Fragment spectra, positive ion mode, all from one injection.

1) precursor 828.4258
- minor (up to 10%): 86.0966 [C5H12N+], 242.1136 [C10H16N3O4+], 240.1707 [C12H22N3O2+], 268.1657 [C13H22N3O3+], 177.1022 [C10H13N2O+], 245.1653 [C15H21N2O+], 229.1556 [C11H21N2O3+], 339.1678 [C16H19N8O+], 129.1025 [C6H13N2O+], 444.2602, 84.0810 [C5H10N+], 325.1880, 212.1031, 472.2566, 359.1724, 252.1351, 331.1774, 734.1504, 115.0868, 598.4844
- major (over 10%): 70.0655 [C4H8N+], 203.1029 [C8H15N2O4+], 155.0817 [C7H11N2O2+], 357.1776 [C15H25N4O6+], 172.1084 [C7H14N3O2+], 260.1243 [C10H18N3O5+], 127.0867 [C6H11N2O+], 120.0810 [C8H10N+]
Result: Ion C39H58N9O11+, likely [M+H]+ of C39H57N9O11; structure open. Class: Polypeptides. Estimated probability 0.83. Observed at 5.4 min.

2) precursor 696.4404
- minor (up to 10%): 177.1128 [C8H17O4+ (piece *CCOCCOCCOCCO)], 131.0703 [C6H11O3+], 86.0967, 175.0974, 120.0810, 72.0812, 117.0915, 73.0652, 107.0706, 221.1388, 376.8017, 71.0689, 227.1019, 201.9052, 86.0601, 165.1519, 170.8048
- major (over 10%): 89.0599 [C4H9O2+ (piece *CCOCCO)], 133.0861 [C6H13O3+ (piece *CCOCCOCCO)], 87.0443 [C4H7O2+], 70.0656
Result: Likely HO-PEG15-OH, OCCOCCOCCOCCOCCOCCOCCOCCOCCOCCOCCOCCOCCOCCOCCO (C30H62O16, [M+NH4]+). Class: Organooxygen compounds. Estimated probability 0.88. Observed at 5.6 min.
Possible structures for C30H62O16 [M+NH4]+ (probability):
HO-PEG15-OH, OCCOCCOCCOCCOCCOCCOCCOCCOCCOCCOCCOCCOCCOCCOCCO (88%)
other (12%)

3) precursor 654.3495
- minor (up to 10%): 229.1549 [C11H21N2O3+], 203.1408, 171.1131 [C8H15N2O2+], 282.1466 [C14H16N7+], 254.1511 [C12H20N3O3+], 226.1193 [C10H16N3O3+], 120.0814 [C8H10N+], 424.2207, 533.4323, 556.2183, 96.9666, 356.8361, 84.0452 [C4H6NO+], 68.0501 [C4H6N+], 136.0769, 75.9288, 391.2466 [C19H31N6O3+], 154.8929, 57.9236
- major (over 10%): 86.0966 [C5H12N+], 171.0765 [C7H11N2O3+], 373.2091 [C16H29N4O6+], 70.0656 [C4H8N+], 86.0603 [C4H8NO+], 284.1613, 143.0817 [C6H11N2O2+], 256.1664 [C12H22N3O3+], 452.2147 [C20H30N5O7+], 72.0814 [C4H10N+], 395.1950 [C20H29NO7+•]
Result: Ion C29H48N7O10+, likely [M+H]+ of C29H47N7O10; structure open. Class: Polypeptides. Estimated probability 0.80. Observed at 5.7 min.

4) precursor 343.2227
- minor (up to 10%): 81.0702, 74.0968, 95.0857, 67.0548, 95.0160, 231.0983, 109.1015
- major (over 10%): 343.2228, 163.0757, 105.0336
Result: Tentative formulas, best first: C17H31N2O5+, score 0.58. Top candidate: [M+H]+ of C17H30N2O5. If C17H31N2O5+: main product ions: 231.0983 C9H15N2O5+, 163.0757 C10H11O2+, 109.1015 C8H13+, 105.0336 C7H5O+, 95.0857 C7H11+, 81.0702 C6H9+, 74.0968 C4H12N+, 67.0548 C5H7+. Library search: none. Observed at 11.2 min.

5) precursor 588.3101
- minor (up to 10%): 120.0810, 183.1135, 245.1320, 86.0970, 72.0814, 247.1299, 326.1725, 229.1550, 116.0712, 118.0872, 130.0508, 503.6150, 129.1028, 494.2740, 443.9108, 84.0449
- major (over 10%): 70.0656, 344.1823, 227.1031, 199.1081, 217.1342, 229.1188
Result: Low-mass fragments fit 120.0810 C8H10N+, 70.0656 C4H8N+. No formula scored well. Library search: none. Observed at 5.5 min.

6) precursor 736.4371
- minor (up to 10%): 83.0494 [C5H7O+], 125.0601 [C7H9O2+], 177.1126 [C8H17O4+], 173.0811 [C8H13O4+], 73.0286 [C3H5O2+], 86.0965, 131.0705 [C6H11O3+], 199.0970, 113.0596, 137.0603, 73.0651, 117.0913, 95.0493, 86.0602, 175.0969, 120.0806, 243.1237, 81.0336, 580.1897, 72.0811, 171.0767, 675.9454, 239.1487, 55.0547, 85.0285, 155.1620, 166.1059, 79.0549
- major (over 10%): 89.0599 [C4H9O2+], 133.0861 [C6H13O3+], 87.0442 [C4H7O2+], 99.0441 [C5H7O2+], 69.0339 [C4H5O+], 155.0703 [C8H11O3+], 111.0442 [C6H7O2+], 70.0655
Result: Ion C32H66NO17+, likely [M+NH4]+ of C32H62O17; structure open. Estimated probability 0.87. Observed at 5.6 min.
Possible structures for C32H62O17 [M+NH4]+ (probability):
OCCOCCOCCOCCOCCOCCOCCOC1COC2C(OCCOCCOCCOCCOCCOCCO)COC12 (in silico) (12%)
other (88%)

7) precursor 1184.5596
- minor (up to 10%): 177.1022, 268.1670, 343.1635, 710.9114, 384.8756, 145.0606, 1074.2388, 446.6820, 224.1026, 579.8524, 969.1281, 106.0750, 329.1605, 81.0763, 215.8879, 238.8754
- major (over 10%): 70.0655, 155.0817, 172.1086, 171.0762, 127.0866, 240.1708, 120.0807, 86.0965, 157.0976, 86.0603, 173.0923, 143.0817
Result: Low-mass fragments fit 173.0923 C7H13N2O3+, 172.1086 C7H14N3O2+, 171.0762 C7H11N2O3+, 157.0976 C7H13N2O2+, 155.0817 C7H11N2O2+, 145.0606 C5H9N2O3+, 143.0817 C6H11N2O2+, 127.0866 C6H11N2O+, 120.0807 C8H10N+, 86.0965 C5H12N+, 86.0603 C4H8NO+, 70.0655 C4H8N+. No formula scored well. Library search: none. Observed at 5.2 min.

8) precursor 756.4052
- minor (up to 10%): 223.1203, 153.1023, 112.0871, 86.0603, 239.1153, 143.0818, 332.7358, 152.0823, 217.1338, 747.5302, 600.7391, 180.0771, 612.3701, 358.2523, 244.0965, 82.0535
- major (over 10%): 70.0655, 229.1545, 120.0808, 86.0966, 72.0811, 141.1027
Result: Low-mass fragments fit 153.1023 C8H13N2O+, 152.0823 C7H10N3O+, 143.0818 C6H11N2O2+, 141.1027 C7H13N2O+, 120.0808 C8H10N+, 112.0871 C5H10N3+, 86.0966 C5H12N+, 86.0603 C4H8NO+, 72.0811 C4H10N+, 70.0655 C4H8N+. No formula scored well. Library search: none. Observed at 5.6 min.

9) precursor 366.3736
- minor (up to 10%): 123.1170 [C9H15+], 125.0963 [C8H13O+], 240.2340, 137.1323 [C10H17+], 55.0549 [C4H7+], 107.0854 [C8H11+], 142.1227 [C8H16NO+], 170.1548 [C10H20NO+], 79.0544 [C6H7+], 191.1804 [C14H23+], 97.0650 [C6H9O+], 167.1437 [C11H19O+], 93.0701 [C7H9+], 125.1326 [C9H17+]
- major (over 10%): 366.3737 [C24H48NO+ precursor], 69.0703 [C5H9+], 97.1013 [C7H13+], 349.3471 [C24H45O+ (loss of NH3)], 83.0858 [C6H11+], 111.1168 [C8H15+], 95.0856 [C7H11+], 109.1015 [C8H13+], 121.1012 [C9H13+], 57.0704 [C4H9+], 331.3369 [C24H43+ (loss of H2O + NH3)], 135.1171 [C10H15+], 81.0702 [C6H9+], 149.1329 [C11H17+], 114.0915 [C6H12NO+], 71.0860 [C5H11+], 85.1014 [C6H13+], 67.0547 [C5H7+], 100.0760 [C5H10NO+], 111.0806 [C7H11O+], 128.1073 [C7H14NO+]
Result: Ion C24H48NO+, likely [M+H]+ of C24H47NO; structure open. Class: Fatty Acyls. Estimated probability 0.95. Observed at 13.6 min.

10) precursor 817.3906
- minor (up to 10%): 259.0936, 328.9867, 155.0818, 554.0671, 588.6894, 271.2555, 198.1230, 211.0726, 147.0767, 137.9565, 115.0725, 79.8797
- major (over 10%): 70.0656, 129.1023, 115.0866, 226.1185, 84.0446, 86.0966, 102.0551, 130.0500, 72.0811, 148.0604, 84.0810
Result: Low-mass fragments fit 155.0818 C7H11N2O2+, 148.0604 C5H10NO4+, 147.0767 C5H11N2O3+, 130.0500 C5H8NO3+, 129.1023 C6H13N2O+, 115.0866 C5H11N2O+, 102.0551 C4H8NO2+, 86.0966 C5H12N+, 84.0810 C5H10N+, 84.0446 C4H6NO+, 72.0811 C4H10N+, 70.0656 C4H8N+. No formula scored well. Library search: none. Observed at 5.5 min.

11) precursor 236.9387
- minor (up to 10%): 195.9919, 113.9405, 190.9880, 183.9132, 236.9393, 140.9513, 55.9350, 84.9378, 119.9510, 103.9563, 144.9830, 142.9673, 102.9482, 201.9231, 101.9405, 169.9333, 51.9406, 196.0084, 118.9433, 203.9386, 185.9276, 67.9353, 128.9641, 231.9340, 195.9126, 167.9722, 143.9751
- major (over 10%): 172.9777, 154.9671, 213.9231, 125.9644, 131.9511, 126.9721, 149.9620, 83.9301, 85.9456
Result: Reads as inorganic or metal-containing ion. Estimated probability 0.80. Observed at 14.2 min.

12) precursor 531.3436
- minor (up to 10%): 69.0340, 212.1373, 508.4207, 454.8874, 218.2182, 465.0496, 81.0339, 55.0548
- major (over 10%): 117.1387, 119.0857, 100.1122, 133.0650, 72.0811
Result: Tentative formulas, best first: C30H47N2O6+, score 0.83. If C30H47N2O6+: fragments: 133.0650 C9H9O+, 119.0857 C9H11+, 117.1387 C6H17N2+, 100.1122 C6H14N+, 72.0811 C4H10N+. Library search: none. Observed at 10.4 min.

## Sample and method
Organism or sample type: Adlercreutzia equolifaciens
Mass spectrometer: Q Exactive
Study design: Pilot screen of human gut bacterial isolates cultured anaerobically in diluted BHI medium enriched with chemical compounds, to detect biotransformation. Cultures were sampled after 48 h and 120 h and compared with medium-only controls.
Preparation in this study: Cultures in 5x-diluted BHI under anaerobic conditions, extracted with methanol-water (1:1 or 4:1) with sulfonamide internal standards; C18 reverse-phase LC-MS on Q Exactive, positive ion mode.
Time: 120 h
Method: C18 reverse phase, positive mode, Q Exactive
Setting: anaerobic culture
Medium: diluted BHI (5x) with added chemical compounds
Extract: methanol-water (1:1)
Title: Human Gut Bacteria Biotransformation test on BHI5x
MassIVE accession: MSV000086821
